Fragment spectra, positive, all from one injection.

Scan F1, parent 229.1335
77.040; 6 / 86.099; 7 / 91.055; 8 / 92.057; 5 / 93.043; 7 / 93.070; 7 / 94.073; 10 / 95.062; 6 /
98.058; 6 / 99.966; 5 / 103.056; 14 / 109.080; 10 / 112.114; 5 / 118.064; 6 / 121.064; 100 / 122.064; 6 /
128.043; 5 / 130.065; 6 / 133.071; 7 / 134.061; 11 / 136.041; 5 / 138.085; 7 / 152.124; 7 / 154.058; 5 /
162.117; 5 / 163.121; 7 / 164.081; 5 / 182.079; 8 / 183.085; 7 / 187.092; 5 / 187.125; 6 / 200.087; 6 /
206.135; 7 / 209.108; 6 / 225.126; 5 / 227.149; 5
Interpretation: Ion C14H17N2O+, likely [M+H]+ of C14H16N2O; structure open. Estimated probability 0.86. Retention time: 91 s.
Possible structures for C14H16N2O [M+H]+ (probability): 0.09 4-[2-(pyridin-4-ylmethylamino)ethyl]phenol, Oc1ccc(CCNCc2ccncc2)cc1 | 0.06 4-[2-(pyridin-2-ylmethylamino)ethyl]phenol, Oc1ccc(CCNCc2ccccn2)cc1 | 0.85 something else

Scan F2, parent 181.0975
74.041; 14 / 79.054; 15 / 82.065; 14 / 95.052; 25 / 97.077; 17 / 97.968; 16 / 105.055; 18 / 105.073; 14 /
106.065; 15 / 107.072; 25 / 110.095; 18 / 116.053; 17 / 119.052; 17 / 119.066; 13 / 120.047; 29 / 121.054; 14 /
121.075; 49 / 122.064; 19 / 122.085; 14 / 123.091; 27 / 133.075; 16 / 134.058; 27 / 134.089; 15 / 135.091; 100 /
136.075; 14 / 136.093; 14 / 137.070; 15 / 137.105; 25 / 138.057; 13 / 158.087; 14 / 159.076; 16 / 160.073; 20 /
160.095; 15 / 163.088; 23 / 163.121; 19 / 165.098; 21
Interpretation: The ion is C9H13N2O2+. Retention time: 66 s.

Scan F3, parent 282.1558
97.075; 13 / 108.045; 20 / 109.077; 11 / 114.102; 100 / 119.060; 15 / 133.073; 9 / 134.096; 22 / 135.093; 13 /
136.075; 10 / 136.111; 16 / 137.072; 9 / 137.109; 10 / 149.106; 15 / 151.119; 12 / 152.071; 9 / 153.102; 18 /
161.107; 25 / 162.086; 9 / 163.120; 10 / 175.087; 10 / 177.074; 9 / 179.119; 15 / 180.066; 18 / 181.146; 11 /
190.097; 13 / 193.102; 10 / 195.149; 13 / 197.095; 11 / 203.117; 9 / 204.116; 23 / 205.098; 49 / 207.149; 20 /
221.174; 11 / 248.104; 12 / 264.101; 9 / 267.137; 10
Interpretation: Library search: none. No confident formula. Low-mass fragments fit 134.096 C9H12N+. Retention time: 66 s.

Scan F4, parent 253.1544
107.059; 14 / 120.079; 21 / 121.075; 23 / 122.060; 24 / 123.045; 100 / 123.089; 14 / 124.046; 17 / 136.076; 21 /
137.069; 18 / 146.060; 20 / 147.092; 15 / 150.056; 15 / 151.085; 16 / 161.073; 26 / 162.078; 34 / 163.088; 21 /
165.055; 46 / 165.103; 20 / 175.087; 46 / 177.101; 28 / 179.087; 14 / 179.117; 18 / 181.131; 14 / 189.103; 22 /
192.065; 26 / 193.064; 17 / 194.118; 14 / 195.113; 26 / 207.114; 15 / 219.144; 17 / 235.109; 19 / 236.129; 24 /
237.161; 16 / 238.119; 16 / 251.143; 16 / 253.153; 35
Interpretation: Ion formula probably C13H21N2O3+. This scan alone may not settle the call. Estimated probability 0.81. Retention time: 60 s.

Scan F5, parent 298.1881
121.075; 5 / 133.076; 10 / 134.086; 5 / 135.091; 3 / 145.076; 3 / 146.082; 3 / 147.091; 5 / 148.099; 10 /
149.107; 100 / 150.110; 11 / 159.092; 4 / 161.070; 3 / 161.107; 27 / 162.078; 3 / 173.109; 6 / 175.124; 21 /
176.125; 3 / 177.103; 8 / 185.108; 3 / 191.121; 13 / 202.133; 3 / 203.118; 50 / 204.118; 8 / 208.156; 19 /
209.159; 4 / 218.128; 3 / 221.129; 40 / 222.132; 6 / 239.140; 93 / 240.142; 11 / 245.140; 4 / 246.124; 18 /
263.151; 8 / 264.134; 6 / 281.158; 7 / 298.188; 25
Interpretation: Ion formula probably C13H24N5O3+. Estimated probability 0.51. Retention time: 83 s.

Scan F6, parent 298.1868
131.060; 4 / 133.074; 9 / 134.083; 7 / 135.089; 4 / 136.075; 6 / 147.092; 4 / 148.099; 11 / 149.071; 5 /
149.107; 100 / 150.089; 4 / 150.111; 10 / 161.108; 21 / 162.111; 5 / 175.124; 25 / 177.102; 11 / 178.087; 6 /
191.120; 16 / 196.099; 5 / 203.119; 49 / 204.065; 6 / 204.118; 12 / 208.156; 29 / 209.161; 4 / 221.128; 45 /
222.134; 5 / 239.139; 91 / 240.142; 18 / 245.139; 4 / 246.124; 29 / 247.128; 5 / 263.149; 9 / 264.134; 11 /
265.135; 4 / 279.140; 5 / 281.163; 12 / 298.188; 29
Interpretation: Ion formula probably C13H24N5O3+. Estimated probability 0.51. Retention time: 82 s.

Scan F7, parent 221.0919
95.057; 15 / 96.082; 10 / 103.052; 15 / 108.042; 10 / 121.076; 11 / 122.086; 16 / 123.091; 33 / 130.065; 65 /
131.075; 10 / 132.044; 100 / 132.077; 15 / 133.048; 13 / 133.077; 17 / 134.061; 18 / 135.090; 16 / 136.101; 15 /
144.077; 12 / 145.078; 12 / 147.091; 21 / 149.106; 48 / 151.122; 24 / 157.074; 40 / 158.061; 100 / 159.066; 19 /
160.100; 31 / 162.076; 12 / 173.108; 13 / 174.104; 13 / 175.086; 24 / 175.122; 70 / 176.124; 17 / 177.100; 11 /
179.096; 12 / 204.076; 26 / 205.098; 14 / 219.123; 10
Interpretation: Ion C11H13N2O3+, likely [M+H]+ of C11H12N2O3; structure open. Estimated probability 0.83. Retention time: 66 s.
Possible structures (probability): 0.10 2-hydroxy-tryptophan, NC(Cc1c(O)[nH]c2ccccc12)C(=O)O as [M+H]+ | 0.06 Indole-3-pyrubate, O=C(O)C(=O)Cc1c[nH]c2ccccc12 as [M+NH4]+ | 0.04 Oxindolylalanine, NC(CC1C(=O)Nc2ccccc21)C(=O)O as [M+H]+ | 0.80 something else

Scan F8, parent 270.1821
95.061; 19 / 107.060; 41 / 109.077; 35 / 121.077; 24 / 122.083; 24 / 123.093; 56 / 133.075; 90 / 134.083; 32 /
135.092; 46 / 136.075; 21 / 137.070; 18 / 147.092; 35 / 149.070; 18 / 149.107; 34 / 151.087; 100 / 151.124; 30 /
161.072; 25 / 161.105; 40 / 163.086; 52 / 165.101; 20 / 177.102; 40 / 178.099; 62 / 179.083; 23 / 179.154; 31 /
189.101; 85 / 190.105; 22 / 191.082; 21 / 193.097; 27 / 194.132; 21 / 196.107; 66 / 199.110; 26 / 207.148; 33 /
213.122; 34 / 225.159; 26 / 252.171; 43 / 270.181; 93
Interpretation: Ion formula probably C13H24N3O3+. This scan alone may not settle the call. Estimated probability 0.56. Retention time: 72 s.

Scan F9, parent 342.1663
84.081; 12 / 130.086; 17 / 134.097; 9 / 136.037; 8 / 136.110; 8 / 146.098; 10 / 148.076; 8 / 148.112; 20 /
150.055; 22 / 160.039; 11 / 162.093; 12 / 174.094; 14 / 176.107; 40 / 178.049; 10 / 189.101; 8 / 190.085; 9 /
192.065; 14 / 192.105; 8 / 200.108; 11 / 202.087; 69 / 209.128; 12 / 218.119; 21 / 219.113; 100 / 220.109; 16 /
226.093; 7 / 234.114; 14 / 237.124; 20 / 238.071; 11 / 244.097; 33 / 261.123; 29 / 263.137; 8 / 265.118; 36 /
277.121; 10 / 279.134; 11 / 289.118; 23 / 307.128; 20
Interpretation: Ion formula probably C15H24N3O6+. Estimated probability 0.61. Retention time: 58 s.

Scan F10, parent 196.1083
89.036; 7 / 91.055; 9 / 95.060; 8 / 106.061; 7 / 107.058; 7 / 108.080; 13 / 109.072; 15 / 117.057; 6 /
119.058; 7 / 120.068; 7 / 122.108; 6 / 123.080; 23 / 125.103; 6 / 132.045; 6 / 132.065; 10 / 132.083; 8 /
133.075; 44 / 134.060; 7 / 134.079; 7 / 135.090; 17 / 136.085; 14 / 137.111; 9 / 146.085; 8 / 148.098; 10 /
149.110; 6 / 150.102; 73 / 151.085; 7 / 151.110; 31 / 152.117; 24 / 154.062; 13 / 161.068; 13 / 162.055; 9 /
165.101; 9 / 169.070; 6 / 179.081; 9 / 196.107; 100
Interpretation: Ion formula probably C9H14N3O2+. May be an in-source fragment. Estimated probability 0.81. Retention time: 75 s.

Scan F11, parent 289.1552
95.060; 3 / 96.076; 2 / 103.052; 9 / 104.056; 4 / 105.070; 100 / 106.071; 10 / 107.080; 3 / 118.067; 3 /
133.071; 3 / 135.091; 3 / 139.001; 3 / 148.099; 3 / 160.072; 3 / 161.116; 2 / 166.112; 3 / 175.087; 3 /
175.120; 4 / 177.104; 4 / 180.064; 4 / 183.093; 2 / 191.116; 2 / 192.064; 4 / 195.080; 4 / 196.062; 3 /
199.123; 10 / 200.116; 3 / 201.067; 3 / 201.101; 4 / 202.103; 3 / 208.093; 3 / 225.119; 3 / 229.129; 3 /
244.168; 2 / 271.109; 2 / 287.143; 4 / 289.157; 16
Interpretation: Ion C16H21N2O3+, likely [M+H]+ of C16H20N2O3; structure open. Estimated probability 0.82. Retention time: 93 s.

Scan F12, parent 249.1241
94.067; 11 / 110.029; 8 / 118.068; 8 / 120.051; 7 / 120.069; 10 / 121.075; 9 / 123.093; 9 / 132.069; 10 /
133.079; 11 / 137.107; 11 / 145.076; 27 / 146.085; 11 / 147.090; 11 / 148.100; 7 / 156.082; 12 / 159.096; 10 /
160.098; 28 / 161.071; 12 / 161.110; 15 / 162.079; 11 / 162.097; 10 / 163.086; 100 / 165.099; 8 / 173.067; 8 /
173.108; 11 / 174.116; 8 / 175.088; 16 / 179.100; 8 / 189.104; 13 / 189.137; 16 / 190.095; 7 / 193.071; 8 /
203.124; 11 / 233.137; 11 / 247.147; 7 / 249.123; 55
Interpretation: Ion formula probably C13H17N2O3+. Estimated probability 0.60. Retention time: 81 s.

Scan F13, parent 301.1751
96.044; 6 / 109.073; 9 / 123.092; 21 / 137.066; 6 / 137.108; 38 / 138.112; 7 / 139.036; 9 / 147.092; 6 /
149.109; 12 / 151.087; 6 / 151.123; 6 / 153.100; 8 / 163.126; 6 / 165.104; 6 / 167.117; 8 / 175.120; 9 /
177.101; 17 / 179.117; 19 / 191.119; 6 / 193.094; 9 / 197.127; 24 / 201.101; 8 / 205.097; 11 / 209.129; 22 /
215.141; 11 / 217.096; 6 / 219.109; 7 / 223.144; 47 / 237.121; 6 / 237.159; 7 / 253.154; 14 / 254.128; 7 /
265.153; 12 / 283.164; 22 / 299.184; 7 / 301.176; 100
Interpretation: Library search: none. Tentative formulas, best first: C14H25N2O5+ (75% of fragment height). Top candidate: [M+H]+ of C14H24N2O5. Precursor loses H2O to 283.164, 2 H2O to 265.153, CH2O2 + H2O to 237.159. Low-mass fragments fit 151.123 C9H15N2+, 137.108 C8H13N2+, 123.092 C7H11N2+. Retention time: 63 s.

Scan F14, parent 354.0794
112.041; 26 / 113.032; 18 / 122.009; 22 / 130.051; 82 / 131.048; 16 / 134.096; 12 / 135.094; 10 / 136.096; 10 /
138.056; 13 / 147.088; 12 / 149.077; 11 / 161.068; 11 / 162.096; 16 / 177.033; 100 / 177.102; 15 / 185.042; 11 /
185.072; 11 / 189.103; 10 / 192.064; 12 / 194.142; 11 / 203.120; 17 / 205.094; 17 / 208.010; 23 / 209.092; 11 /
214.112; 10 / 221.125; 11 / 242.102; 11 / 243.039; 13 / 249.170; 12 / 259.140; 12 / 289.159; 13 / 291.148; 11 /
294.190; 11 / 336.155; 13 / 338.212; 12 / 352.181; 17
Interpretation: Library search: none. No confident formula. Low-mass fragments fit 138.056 C7H8NO2+, 136.096 C5H14NO3+, 130.051 C5H8NO3+. Retention time: 85 s.

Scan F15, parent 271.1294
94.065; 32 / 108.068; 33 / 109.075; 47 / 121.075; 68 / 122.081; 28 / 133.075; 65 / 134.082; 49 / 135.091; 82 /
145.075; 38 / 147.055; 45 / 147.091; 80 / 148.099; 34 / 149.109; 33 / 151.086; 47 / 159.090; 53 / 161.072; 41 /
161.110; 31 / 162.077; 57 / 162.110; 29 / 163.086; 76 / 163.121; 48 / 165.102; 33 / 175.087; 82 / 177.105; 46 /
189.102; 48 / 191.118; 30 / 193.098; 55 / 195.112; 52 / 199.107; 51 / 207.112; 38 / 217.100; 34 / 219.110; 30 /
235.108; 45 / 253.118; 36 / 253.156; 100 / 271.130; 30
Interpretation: Ion C12H19N2O5+, likely [M+H]+ of C12H18N2O5; structure open. This scan alone may not settle the call. Estimated probability 0.73. Retention time: 64 s.
Possible structures for C12H18N2O5 [M+H]+ (probability): 0.13 OCC(O)C=Cc1cnc(CC(O)C(O)CO)cn1 | 0.87 something else

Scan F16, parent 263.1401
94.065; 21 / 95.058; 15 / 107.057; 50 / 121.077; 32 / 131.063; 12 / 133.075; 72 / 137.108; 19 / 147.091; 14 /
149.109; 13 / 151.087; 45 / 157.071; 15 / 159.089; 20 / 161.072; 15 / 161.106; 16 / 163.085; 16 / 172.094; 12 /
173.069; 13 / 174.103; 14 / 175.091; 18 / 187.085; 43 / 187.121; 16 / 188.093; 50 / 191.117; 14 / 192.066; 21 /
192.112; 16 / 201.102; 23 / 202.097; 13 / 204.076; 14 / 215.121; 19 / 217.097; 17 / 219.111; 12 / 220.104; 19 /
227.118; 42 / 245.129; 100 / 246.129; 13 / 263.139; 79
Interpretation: Ion C14H19N2O3+, likely [M+H]+ of C14H18N2O3; structure open. This scan alone may not settle the call. Estimated probability 0.74. Retention time: 73 s.

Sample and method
Organism or sample type: Solanum tuberosum
Mass spectrometer: maXis Impact
Material: potato tuber
Strain: All Red
Method: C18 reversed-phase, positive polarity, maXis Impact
Flesh color: Red
Treatment: Fries
Title: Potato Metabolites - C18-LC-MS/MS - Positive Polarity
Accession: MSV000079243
